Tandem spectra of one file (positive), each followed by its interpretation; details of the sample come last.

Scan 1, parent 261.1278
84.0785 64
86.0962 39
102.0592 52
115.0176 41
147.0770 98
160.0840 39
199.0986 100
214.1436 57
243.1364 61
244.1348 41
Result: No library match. No formula scored well. By mass alone: 86.0962 C5H12N+. Elutes at 1.2 min.

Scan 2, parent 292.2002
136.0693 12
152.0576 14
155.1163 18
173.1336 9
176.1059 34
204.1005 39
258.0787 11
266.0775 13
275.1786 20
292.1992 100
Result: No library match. No formula scored well. Elutes at 1.1 min.

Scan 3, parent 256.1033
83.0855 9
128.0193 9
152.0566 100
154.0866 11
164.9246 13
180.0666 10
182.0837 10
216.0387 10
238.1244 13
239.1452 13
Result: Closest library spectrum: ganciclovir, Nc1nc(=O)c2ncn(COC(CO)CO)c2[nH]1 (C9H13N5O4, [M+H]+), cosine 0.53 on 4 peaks; too weak to name it. No formula scored well. Elutes at 0.6 min.

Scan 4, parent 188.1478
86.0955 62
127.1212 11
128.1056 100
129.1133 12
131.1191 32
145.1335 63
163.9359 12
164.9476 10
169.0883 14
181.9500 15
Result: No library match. No formula scored well. Elutes at 1.3 min.

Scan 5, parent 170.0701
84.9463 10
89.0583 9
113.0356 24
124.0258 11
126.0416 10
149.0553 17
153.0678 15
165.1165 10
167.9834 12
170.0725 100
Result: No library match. No formula scored well. Elutes at 0.6 min.

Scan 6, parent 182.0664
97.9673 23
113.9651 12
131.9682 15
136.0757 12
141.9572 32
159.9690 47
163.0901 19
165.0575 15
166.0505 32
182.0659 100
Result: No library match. No formula scored well. Elutes at 0.6 min.

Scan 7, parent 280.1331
81.0340 10 C5H5O+ loss of C13H13NO
92.0551 10
116.0703 40 C5H10NO2+ loss of C13H8
118.9682 8
123.0787 15
136.0748 100 C8H10NO+ loss of C10H8O
137.0762 21
150.0556 8
156.0247 14
280.1339 15 C18H18NO2+ (precursor)
Result: Ion C18H18NO2+, likely [M+H]+ of C18H17NO2; structure open. A better scan would help confirm this. Confidence 0.76. Elutes at 1.4 min.

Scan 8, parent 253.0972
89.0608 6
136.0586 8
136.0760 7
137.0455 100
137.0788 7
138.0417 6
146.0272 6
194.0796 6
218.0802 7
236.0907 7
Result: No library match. No formula scored well. Elutes at 0.6 min.

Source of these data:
Source: Homo sapiens
MS platform: maXis impact HD
This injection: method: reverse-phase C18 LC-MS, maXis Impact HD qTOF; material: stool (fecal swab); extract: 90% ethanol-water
Data set: American Gut Phase 1 - Metabolomics
